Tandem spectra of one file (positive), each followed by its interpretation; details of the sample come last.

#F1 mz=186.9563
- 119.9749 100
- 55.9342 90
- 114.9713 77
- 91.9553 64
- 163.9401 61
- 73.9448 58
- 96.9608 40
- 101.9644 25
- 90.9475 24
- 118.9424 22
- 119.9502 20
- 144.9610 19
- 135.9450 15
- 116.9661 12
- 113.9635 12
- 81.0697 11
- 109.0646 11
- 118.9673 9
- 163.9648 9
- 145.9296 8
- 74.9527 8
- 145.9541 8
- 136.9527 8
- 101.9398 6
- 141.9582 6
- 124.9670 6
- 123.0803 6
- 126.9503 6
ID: Reads as inorganic or metal-containing ion. Observed at 4.3 min. Energy setting: 20.

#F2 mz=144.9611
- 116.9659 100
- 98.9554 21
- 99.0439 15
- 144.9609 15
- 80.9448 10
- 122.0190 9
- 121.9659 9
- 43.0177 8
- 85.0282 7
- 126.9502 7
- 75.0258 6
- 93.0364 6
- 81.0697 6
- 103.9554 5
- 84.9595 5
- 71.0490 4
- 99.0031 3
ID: Losses from the precursor: CO to 116.9659, CH2O2 to 98.9554. No formula scored well. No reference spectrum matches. Observed at 4.3 min. Energy setting: 20.

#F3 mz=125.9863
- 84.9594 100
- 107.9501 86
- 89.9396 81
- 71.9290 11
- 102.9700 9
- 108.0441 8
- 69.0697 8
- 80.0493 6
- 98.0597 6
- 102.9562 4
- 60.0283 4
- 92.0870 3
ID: Reads as inorganic or metal-containing ion. Observed at 4.4 min. Energy setting: 20.

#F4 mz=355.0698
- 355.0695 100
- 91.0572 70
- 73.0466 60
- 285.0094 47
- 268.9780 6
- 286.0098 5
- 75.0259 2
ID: Reads as siloxane background ion. Observed at 4.5 min. Energy setting: 20.

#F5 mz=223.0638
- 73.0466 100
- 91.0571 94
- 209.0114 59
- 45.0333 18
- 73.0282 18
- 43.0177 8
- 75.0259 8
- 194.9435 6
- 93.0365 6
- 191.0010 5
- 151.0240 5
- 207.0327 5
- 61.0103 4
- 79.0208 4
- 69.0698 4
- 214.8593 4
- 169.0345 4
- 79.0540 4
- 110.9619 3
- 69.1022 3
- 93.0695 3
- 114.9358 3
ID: Reads as metal adduct ion. Observed at 4.5 min. Energy setting: 45.

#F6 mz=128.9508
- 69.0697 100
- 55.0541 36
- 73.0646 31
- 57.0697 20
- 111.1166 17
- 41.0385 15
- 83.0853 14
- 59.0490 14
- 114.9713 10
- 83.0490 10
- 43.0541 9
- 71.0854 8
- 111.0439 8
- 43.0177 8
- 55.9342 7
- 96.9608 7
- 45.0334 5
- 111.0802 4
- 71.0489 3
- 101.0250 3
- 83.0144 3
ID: No formula scored well. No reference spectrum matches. The spectrum may be mixed. Observed at 4.6 min. Energy setting: 20.

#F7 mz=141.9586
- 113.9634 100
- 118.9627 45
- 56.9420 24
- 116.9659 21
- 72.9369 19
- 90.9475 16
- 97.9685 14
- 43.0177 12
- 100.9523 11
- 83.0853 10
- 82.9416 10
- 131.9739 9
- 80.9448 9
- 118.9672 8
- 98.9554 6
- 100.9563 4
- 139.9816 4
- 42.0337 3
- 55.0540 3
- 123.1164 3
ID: Reads as inorganic or metal-containing ion. Observed at 4.7 min. Energy setting: 20.

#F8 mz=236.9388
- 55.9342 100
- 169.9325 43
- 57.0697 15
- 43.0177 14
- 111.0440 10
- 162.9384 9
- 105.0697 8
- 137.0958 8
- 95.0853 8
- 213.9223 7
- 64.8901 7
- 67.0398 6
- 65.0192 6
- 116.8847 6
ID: Reads as inorganic or metal-containing ion. Observed at 4.7 min. Energy setting: 35.

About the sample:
Species: Homo sapiens
Instrument: Thermo Orbitrap Fusion Lumos Tribrid
Study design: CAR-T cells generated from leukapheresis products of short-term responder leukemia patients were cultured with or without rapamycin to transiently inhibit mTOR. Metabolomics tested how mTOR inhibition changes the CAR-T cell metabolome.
Material: CAR-T cells
Health: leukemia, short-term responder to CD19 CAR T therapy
Treatment: rapamycin (mTOR inhibitor)
Method: reversed-phase positive mode
Data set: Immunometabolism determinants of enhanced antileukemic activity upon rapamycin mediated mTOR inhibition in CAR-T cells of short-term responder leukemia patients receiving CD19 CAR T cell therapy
